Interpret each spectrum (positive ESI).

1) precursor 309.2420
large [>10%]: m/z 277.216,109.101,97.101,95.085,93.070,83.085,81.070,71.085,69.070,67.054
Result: Tentatively the lipid FA 18:3;O methyl ester (C19H32O3, [M+H]+). (p = 0.63). Observed at 11.8 min.
Assigned peaks: 277.216: C18H29O2+ (loss of CH4O); 109.101: C8H13+; 97.101: C7H13+; 95.085: C7H11+; 93.070: C7H9+; 83.085: C6H11+; 81.070: C6H9+; 71.085: C5H11+; 69.070: C5H9+; 67.054: C5H7+

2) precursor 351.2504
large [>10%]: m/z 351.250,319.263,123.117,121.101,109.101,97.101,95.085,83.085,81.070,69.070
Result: Tentative composition C19H36NaO4+. (p = 0.78). Observed at 11.9 min.
Assigned peaks: 351.250: C19H36NaO4+ (precursor); 123.117: C9H15+; 121.101: C9H13+; 109.101: C8H13+; 97.101: C7H13+; 95.085: C7H11+; 83.085: C6H11+; 81.070: C6H9+; 69.070: C5H9+

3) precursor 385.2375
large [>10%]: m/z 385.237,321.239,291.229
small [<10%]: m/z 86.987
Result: Tentative composition C19H38NaO4S+. (p = 0.73). Observed at 12.0 min.
Assigned peaks: 385.237: C19H38NaO4S+ (precursor); 321.239: C18H34NaO3+ (loss of CH4OS); 291.229: C17H32NaO2+ (loss of C2H6O2S); 86.987: CH4NaOS+

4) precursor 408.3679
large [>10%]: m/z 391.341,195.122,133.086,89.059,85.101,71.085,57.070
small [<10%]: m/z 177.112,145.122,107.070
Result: [M+NH4]+ of C22H46O5; a weak lead is 2-[2-[2-(2-tetradecoxyethoxy)ethoxy]ethoxy]ethanol, CCCCCCCCCCCCCCOCCOCCOCCOCCO or something close to it. Class: Organooxygen compounds. (p = 0.69). Observed at 11.9 min.
Ranked candidates for C22H46O5 [M+NH4]+: 2-[2-[2-(2-tetradecoxyethoxy)ethoxy]ethoxy]ethanol, CCCCCCCCCCCCCCOCCOCCOCCOCCO 0.69; other 0.31
Assigned peaks: 391.341: C22H47O5+ (loss of NH3); 195.122: C8H19O5+; 145.122: C8H17O2+; 107.070: C4H11O3+; 85.101: C6H13+; 71.085: C5H11+; 57.070: C4H9+

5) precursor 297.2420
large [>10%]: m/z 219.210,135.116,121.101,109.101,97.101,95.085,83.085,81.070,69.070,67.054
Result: Tentatively the lipid FA 18:1;O2 (C18H34O4, [M+H-H2O]+). (p = 0.52). Observed at 11.9 min.
Assigned peaks: 219.210: C16H27+ (loss of C2H6O3); 135.116: C10H15+; 121.101: C9H13+; 109.101: C8H13+; 97.101: C7H13+; 95.085: C7H11+; 83.085: C6H11+; 81.070: C6H9+; 69.070: C5H9+; 67.054: C5H7+

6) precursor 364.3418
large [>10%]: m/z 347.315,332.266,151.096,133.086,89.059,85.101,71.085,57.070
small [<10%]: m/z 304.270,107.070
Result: [M+NH4]+ of C20H42O4; a weak lead is 2-[2-(2-tetradecoxyethoxy)ethoxy]ethanol, CCCCCCCCCCCCCCOCCOCCOCCO or something close to it. Class: Organooxygen compounds. (p = 0.58). Observed at 11.9 min.
Ranked candidates for C20H42O4 [M+NH4]+: 2-[2-(2-tetradecoxyethoxy)ethoxy]ethanol, CCCCCCCCCCCCCCOCCOCCOCCO 0.58; other 0.42
Assigned peaks: 347.315: C20H43O4+ (loss of NH3); 151.096: C6H15O4+; 107.070: C4H11O3+; 85.101: C6H13+; 71.085: C5H11+; 57.070: C4H9+

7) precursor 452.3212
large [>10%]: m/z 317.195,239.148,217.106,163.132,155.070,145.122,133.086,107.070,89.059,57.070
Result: Likely Bis[2-(2-butoxyethoxy)ethyl] hexandioate, CCCCOCCOCCOC(=O)CCCCC(=O)OCCOCCOCCCC (C22H42O8, [M+NH4]+). (p = 0.71). Observed at 11.8 min.
Ranked candidates for C22H42O8 [M+NH4]+: Bis[2-(2-butoxyethoxy)ethyl] hexandioate, CCCCOCCOCCOC(=O)CCCCC(=O)OCCOCCOCCCC 0.71; other 0.29
Assigned peaks: 239.148: C10H23O6+; 217.106: C10H17O5+; 163.132: C8H19O3+ (*OCCOCCOCCCC); 155.070: C8H11O3+; 145.122: C8H17O2+ (*CCOCCOCCCC); 133.086: C6H13O3+; 107.070: C4H11O3+; 89.059: C4H9O2+; 57.070: C4H9+ (*CCCC)

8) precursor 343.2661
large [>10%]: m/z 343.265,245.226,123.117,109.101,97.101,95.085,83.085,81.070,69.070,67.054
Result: Tentative composition C20H39O2S+. (p = 0.56). Observed at 11.8 min.
Assigned peaks: 343.265: C20H39O2S+ (precursor); 245.226: C18H29+ (loss of C2H10O2S); 123.117: C9H15+; 109.101: C8H13+; 97.101: C7H13+; 95.085: C7H11+; 83.085: C6H11+; 81.070: C6H9+; 69.070: C5H9+; 67.054: C5H7+

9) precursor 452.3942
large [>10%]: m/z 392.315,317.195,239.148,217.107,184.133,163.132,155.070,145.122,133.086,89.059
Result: Ion C24H54NO6+, likely [M+NH4]+ of C24H50O6; structure open. (p = 0.78). Observed at 11.7 min.
Ranked candidates for C24H50O6 [M+NH4]+: CCCCCCCCCCCCCCOCCOCCOCCOCCOCCO 0.30; CCCCCCCCCCOCCOCCOCCOCCOCCOCCCC 0.09; other 0.61
Assigned peaks: 239.148: C10H23O6+; 184.133: C10H18NO2+; 163.132: C8H19O3+; 155.070: C8H11O3+; 145.122: C8H17O2+

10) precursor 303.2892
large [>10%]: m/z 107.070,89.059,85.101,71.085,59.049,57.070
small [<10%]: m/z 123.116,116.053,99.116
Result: [M+H]+ of C18H38O3; a weak lead is 2-(2-tetradecoxyethoxy)ethanol, CCCCCCCCCCCCCCOCCOCCO or something close to it. Class: Organooxygen compounds. (p = 0.56). Observed at 11.9 min.
Ranked candidates for C18H38O3 [M+H]+: 2-(2-tetradecoxyethoxy)ethanol, CCCCCCCCCCCCCCOCCOCCO 0.56; other 0.44
Assigned peaks: 123.116: C9H15+; 107.070: C4H11O3+; 99.116: C7H15+; 85.101: C6H13+; 71.085: C5H11+; 59.049: C3H7O+; 57.070: C4H9+

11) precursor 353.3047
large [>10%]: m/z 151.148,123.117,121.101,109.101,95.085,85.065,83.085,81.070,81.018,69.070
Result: Ion C22H41O3+, likely [M+H]+ of C22H40O3; structure open. (p = 0.77). Observed at 11.9 min.
Assigned peaks: 151.148: C11H19+; 123.117: C9H15+; 121.101: C9H13+; 109.101: C8H13+; 95.085: C7H11+; 85.065: C5H9O+; 83.085: C6H11+; 81.070: C6H9+; 69.070: C5H9+

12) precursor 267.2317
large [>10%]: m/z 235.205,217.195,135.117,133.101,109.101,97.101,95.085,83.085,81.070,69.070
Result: Composition C17H31O2+; not identified further. (p = 1.00). Observed at 11.7 min.
Assigned peaks: 235.205: C16H27O+ (loss of CH4O); 217.195: C16H25+ (loss of CH6O2); 135.117: C10H15+; 133.101: C10H13+; 109.101: C8H13+; 97.101: C7H13+; 95.085: C7H11+; 83.085: C6H11+; 81.070: C6H9+; 69.070: C5H9+

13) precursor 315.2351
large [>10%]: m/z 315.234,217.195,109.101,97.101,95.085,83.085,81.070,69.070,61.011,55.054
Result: Ranked ion formulas (unconfirmed): C18H35O2S+ (100% of fragment height). Under C18H35O2S+: fragment formulas: 217.195 C16H25+, 109.101 C8H13+, 97.101 C7H13+, 95.085 C7H11+, 83.085 C6H11+, 81.070 C6H9+, 69.070 C5H9+, 61.011 C2H5S+, 55.054 C4H7+. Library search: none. Observed at 11.9 min.

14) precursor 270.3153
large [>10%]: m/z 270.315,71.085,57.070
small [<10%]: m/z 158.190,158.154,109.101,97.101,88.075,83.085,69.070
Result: Tentative composition C18H40N+. The call may need more than this one scan. (p = 0.78). Observed at 11.6 min.
Assigned peaks: 270.315: C18H40N+ (precursor); 158.190: C10H24N+; 97.101: C7H13+; 83.085: C6H11+; 71.085: C5H11+; 69.070: C5H9+; 57.070: C4H9+

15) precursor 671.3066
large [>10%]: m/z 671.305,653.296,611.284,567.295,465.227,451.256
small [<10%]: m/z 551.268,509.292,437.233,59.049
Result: Tentative composition C37H43N4O8+. Another ion of the same compound would help confirm this. (p = 0.58). Observed at 11.6 min.
Assigned peaks: 671.305: C37H43N4O8+ (precursor); 653.296: C37H41N4O7+ (loss of H2O); 611.284: C35H39N4O6+ (loss of C2H4O2); 509.292: C34H39NO3+•; 59.049: C3H7O+

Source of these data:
Source given for the study: environmental samples
Preparation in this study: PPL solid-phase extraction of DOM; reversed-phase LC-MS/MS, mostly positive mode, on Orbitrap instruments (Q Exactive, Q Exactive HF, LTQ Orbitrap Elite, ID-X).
Run details: method: laboratory 16; extract: PPL solid-phase extraction; material: algae extract 45% in marine DOM
Project: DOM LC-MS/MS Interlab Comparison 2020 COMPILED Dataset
